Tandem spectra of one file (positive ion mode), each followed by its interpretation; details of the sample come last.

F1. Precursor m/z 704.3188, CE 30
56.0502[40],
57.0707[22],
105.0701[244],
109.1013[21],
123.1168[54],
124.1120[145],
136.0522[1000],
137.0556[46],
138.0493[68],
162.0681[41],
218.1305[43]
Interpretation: Small ions: 124.1120 C8H14N+, 105.0701 C8H9+. No formula scored well. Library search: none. Retention time: 636 s.

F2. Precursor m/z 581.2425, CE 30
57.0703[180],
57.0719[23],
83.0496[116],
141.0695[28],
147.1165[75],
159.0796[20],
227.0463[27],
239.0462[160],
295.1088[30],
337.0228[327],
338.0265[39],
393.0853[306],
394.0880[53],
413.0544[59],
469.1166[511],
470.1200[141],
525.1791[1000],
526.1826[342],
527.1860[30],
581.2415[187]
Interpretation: Small ions: 147.1165 C11H15+, 83.0496 C5H7O+, 57.0703 C4H9+. No formula scored well. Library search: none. Retention time: 636 s.

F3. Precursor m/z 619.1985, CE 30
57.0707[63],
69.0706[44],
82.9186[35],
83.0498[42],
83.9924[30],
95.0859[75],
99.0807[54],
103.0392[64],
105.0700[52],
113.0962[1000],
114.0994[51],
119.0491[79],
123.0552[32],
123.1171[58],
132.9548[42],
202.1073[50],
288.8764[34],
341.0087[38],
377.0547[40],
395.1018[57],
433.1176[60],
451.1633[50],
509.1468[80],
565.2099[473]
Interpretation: Small ions: 113.0962 C7H13O+, 105.0700 C8H9+, 103.0392 C4H7O3+, 99.0807 C6H11O+, 95.0859 C7H11+. No formula scored well. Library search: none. Retention time: 637 s.

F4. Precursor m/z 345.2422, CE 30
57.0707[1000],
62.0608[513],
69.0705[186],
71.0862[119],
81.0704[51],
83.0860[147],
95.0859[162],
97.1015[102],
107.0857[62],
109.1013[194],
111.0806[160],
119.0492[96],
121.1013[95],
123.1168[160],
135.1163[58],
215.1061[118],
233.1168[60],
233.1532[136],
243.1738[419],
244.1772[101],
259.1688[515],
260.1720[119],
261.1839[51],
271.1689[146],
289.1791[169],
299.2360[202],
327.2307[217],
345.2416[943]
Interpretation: Likely formula C22H32O3 ([M+H]+, ion C22H33O3+). Retention time: 637 s.
Annotated peaks: 57.0707 C4H9+; 69.0705 C5H9+; 71.0862 C5H11+; 81.0704 C6H9+; 83.0860 C6H11+; 95.0859 C7H11+; 97.1015 C7H13+; 107.0857 C8H11+; 109.1013 C8H13+; 111.0806 C7H11O+; 119.0492 C8H7O+; 121.1013 C9H13+; 135.1163 C10H15+; 215.1061 C14H15O2+; 233.1168 C14H17O3+; 233.1532 C15H21O2+; 259.1688 C17H23O2+; 271.1689 C18H23O2+; 345.2416 C22H33O3+ (precursor)

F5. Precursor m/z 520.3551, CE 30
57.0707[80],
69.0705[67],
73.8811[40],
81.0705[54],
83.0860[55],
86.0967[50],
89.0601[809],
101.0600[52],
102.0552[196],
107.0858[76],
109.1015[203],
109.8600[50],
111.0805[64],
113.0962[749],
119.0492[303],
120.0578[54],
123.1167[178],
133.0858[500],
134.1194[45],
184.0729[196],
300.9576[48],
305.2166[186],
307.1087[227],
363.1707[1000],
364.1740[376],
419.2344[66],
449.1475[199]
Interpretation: Small ions: 113.0962 C7H13O+, 111.0805 C7H11O+, 109.1015 C8H13+, 107.0858 C8H11+, 102.0552 C4H8NO2+, 101.0600 C5H9O2+, 89.0601 C4H9O2+, 86.0967 C5H12N+, 83.0860 C6H11+, 81.0705 C6H9+, 69.0705 C5H9+. Commonly read as 89.0601 (polyethylene glycol unit), though other structures fit. No formula scored well. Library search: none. Retention time: 637 s.

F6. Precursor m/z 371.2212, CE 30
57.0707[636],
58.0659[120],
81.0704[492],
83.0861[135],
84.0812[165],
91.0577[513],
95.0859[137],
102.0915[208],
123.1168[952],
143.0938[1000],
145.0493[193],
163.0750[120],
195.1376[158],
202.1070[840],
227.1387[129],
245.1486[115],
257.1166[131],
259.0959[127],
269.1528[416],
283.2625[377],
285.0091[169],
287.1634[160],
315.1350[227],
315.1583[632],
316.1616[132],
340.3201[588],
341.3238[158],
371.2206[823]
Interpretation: Mass differences fit C4H8 to 315.1583. Small ions: 102.0915 C5H12NO+, 95.0859 C7H11+, 84.0812 C5H10N+, 83.0861 C6H11+, 81.0704 C6H9+. Commonly read as 84.0812 (lysine or pipecolate immonium), though other structures fit. No formula scored well. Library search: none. Retention time: 638 s.

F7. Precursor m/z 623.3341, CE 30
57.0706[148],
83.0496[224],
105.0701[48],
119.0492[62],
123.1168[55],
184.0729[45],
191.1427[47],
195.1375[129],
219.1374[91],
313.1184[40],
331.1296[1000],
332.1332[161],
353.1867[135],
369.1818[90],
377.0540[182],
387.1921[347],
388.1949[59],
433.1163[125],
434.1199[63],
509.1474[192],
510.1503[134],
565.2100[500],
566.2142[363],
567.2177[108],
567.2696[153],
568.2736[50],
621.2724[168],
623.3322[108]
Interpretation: Small ions: 83.0496 C5H7O+. No formula scored well. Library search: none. Retention time: 638 s.

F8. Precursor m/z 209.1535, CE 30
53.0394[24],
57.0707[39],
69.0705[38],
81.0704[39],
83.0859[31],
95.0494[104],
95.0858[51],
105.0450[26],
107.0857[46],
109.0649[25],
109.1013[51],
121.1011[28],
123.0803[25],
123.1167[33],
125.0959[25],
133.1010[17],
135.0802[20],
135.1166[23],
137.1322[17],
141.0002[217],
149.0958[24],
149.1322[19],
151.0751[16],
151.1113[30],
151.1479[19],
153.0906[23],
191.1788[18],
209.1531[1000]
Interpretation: Likely formula C13H20O2 ([M+H]+, ion C13H21O2+). Retention time: 639 s.
Annotated peaks: 53.0394 C4H5+; 57.0707 C4H9+; 69.0705 C5H9+; 81.0704 C6H9+; 83.0859 C6H11+; 95.0494 C6H7O+; 95.0858 C7H11+; 107.0857 C8H11+; 109.0649 C7H9O+; 109.1013 C8H13+; 121.1011 C9H13+; 123.0803 C8H11O+; 125.0959 C8H13O+; 133.1010 C10H13+; 135.0802 C9H11O+; 135.1166 C10H15+; 137.1322 C10H17+; 149.0958 C10H13O+; 149.1322 C11H17+; 151.0751 C9H11O2+; 151.1113 C10H15O+; 151.1479 C11H19+; 153.0906 C9H13O2+; 209.1531 C13H21O2+ (precursor)

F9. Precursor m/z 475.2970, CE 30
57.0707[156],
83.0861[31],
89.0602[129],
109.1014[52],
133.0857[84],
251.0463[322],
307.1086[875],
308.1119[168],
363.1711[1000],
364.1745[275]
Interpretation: Likely formula C28H43O4P ([M+H]+, ion C28H44O4P+). Retention time: 639 s.

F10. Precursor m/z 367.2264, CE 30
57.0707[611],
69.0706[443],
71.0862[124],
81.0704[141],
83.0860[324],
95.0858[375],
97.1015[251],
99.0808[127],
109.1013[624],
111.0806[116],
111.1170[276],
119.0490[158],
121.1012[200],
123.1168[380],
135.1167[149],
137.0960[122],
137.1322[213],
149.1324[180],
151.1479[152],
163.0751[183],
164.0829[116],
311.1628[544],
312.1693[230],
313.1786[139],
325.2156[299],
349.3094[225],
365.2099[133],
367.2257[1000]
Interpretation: Tentative composition C24H31O3+. The spectrum may be mixed. Retention time: 640 s.
Annotated peaks: 57.0707 C4H9+; 69.0706 C5H9+; 71.0862 C5H11+; 81.0704 C6H9+; 83.0860 C6H11+; 95.0858 C7H11+; 97.1015 C7H13+; 99.0808 C6H11O+; 109.1013 C8H13+; 111.0806 C7H11O+; 111.1170 C8H15+; 119.0490 C8H7O+; 121.1012 C9H13+; 135.1167 C10H15+; 137.0960 C9H13O+; 137.1322 C10H17+; 149.1324 C11H17+; 151.1479 C11H19+; 163.0751 C10H11O2+; 164.0829 C10H12O2+•; 325.2156 C22H29O2+; 367.2257 C24H31O3+ (precursor)

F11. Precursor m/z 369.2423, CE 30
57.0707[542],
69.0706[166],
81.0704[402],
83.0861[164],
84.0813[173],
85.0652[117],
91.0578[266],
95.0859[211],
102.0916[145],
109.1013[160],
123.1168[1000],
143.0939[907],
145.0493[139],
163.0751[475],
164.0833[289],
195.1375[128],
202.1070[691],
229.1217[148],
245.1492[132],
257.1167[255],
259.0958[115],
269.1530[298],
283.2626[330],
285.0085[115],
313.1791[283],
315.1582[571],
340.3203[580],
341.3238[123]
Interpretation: Small ions: 109.1013 C8H13+, 102.0916 C5H12NO+, 95.0859 C7H11+, 85.0652 C5H9O+, 84.0813 C5H10N+, 83.0861 C6H11+, 81.0704 C6H9+, 69.0706 C5H9+. Commonly read as 84.0813 (lysine or pipecolate immonium), though other structures fit. No formula scored well. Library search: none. The spectrum may be mixed. Retention time: 641 s.

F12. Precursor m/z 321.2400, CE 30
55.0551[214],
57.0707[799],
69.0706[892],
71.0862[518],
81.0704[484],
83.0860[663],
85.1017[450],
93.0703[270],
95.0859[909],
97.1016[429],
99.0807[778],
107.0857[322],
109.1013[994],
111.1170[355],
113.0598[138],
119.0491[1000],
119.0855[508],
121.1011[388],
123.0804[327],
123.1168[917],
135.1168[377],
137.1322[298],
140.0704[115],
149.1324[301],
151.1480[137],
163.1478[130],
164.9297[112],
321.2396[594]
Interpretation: Likely formula C18H34O3 ([M+Na]+, ion C18H34NaO3+). Retention time: 641 s.
Annotated peaks: 55.0551 C4H7+; 57.0707 C4H9+; 69.0706 C5H9+; 71.0862 C5H11+; 81.0704 C6H9+; 83.0860 C6H11+; 85.1017 C6H13+; 93.0703 C7H9+; 95.0859 C7H11+; 97.1016 C7H13+; 99.0807 C6H11O+; 107.0857 C8H11+; 109.1013 C8H13+; 111.1170 C8H15+; 113.0598 C6H9O2+; 119.0855 C9H11+; 121.1011 C9H13+; 123.0804 C8H11O+; 135.1168 C10H15+; 137.1322 C10H17+; 149.1324 C11H17+; 151.1480 C11H19+; 163.1478 C12H19+; 321.2396 C18H34NaO3+ (precursor)
Structure candidates for C18H34O3 [M+Na]+, most likely first: FA 18:1+1O, CCCCCCCCC1OC1CCCCCCCC(=O)O, p=9%; 12-Oxooctadecanoic acid, CCCCCCC(=O)CCCCCCCCCCC(=O)O, p=4%; not listed, p=87%

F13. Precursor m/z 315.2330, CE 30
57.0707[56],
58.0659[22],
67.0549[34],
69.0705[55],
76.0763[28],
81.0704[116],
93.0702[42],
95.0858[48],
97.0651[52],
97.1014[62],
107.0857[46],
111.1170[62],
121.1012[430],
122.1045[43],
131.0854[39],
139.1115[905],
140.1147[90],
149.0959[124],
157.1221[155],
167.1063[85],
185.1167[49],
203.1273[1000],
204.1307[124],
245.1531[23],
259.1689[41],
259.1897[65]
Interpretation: Small ions: 121.1012 C9H13+, 111.1170 C8H15+, 97.1014 C7H13+, 97.0651 C6H9O+, 81.0704 C6H9+, 69.0705 C5H9+. No formula scored well. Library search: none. The spectrum may be mixed. Retention time: 641 s.

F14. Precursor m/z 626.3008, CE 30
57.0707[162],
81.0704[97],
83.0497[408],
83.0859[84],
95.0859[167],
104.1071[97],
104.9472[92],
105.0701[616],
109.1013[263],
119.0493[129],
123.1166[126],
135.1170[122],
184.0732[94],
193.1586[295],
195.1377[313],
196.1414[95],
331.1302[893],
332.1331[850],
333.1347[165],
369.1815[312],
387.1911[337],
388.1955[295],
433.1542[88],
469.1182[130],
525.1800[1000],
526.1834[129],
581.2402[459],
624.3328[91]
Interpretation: Small ions: 135.1170 C10H15+, 109.1013 C8H13+, 105.0701 C8H9+, 104.1071 C5H14NO+, 95.0859 C7H11+, 83.0859 C6H11+, 83.0497 C5H7O+, 81.0704 C6H9+. No formula scored well. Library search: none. Retention time: 642 s.

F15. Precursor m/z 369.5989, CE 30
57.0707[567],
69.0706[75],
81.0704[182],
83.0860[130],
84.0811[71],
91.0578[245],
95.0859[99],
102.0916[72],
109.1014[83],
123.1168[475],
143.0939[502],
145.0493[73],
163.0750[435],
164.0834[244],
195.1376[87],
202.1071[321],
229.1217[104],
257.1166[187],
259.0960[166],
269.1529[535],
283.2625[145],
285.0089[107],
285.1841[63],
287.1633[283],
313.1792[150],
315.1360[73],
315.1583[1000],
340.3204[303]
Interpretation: Small ions: 109.1014 C8H13+, 102.0916 C5H12NO+, 95.0859 C7H11+, 84.0811 C5H10N+, 83.0860 C6H11+, 81.0704 C6H9+, 69.0706 C5H9+. No formula scored well. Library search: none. The spectrum may be mixed. Retention time: 642 s.

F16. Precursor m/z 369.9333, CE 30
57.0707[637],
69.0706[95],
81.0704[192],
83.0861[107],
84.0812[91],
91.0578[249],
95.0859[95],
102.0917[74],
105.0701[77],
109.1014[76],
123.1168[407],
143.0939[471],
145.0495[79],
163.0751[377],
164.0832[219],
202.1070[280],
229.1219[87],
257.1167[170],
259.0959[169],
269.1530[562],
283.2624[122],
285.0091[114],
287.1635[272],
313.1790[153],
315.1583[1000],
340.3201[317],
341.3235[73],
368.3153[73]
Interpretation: Small ions: 109.1014 C8H13+, 105.0701 C8H9+, 102.0917 C5H12NO+, 95.0859 C7H11+, 84.0812 C5H10N+, 83.0861 C6H11+, 81.0704 C6H9+, 69.0706 C5H9+. No formula scored well. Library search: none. The spectrum may be mixed. Retention time: 643 s.

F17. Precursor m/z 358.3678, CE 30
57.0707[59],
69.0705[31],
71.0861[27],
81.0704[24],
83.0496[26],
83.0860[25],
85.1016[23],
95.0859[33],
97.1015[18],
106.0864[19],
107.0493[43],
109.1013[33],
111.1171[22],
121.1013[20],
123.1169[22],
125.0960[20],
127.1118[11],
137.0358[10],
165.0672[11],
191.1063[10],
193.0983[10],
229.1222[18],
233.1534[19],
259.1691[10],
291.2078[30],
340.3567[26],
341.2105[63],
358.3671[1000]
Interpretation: Tentative composition C22H48NO2+. The call may need more than this one scan. Retention time: 643 s.
Annotated peaks: 57.0707 C4H9+; 69.0705 C5H9+; 71.0861 C5H11+; 81.0704 C6H9+; 83.0496 C5H7O+; 83.0860 C6H11+; 85.1016 C6H13+; 95.0859 C7H11+; 97.1015 C7H13+; 109.1013 C8H13+; 111.1171 C8H15+; 121.1013 C9H13+; 125.0960 C8H13O+; 127.1118 C8H15O+; 358.3671 C22H48NO2+ (precursor)

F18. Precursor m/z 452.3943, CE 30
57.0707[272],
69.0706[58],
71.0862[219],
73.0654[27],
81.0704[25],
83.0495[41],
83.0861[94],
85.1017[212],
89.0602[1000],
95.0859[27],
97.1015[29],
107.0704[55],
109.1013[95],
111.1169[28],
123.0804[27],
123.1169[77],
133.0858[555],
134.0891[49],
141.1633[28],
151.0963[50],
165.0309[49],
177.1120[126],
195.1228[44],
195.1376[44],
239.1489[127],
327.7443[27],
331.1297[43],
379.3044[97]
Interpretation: Tentatively CCCCCCCCCCCCCCOCCOCCOCCOCCOCCO or a related isomer (C24H50O6, [M+NH4]+). Likely class: Organooxygen compounds. Retention time: 644 s.
Annotated peaks: 57.0707 C4H9+; 69.0706 C5H9+; 71.0862 C5H11+; 83.0495 C5H7O+; 83.0861 C6H11+; 85.1017 C6H13+; 107.0704 C4H11O3+; 109.1013 C8H13+; 151.0963 C6H15O4+; 195.1228 C8H19O5+; 195.1376 C12H19O2+; 239.1489 C10H23O6+
Structure candidates for C24H50O6 [M+NH4]+, most likely first: CCCCCCCCCCCCCCOCCOCCOCCOCCOCCO, p=52%; not listed, p=48%

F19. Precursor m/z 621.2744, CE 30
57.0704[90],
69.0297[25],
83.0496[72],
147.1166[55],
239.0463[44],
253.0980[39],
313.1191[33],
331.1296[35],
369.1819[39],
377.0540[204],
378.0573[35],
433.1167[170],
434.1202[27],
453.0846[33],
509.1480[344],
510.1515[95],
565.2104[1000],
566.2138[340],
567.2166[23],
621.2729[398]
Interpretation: Small ions: 147.1166 C11H15+, 83.0496 C5H7O+, 57.0704 C4H9+. No formula scored well. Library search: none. Retention time: 646 s.

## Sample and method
Species: Cricetulus griseus
Acquired on: Thermo Q Exactive Orbitrap
Extract: acidified chloroform/methanol (1:2)
Material: Golgi membrane from CHO cells
This injection: Golgi membrane sample; chromatography: Reversed phase; ACQUITY BEH C8 column (2.1 × 100 mm, 1.7 µm)
Project: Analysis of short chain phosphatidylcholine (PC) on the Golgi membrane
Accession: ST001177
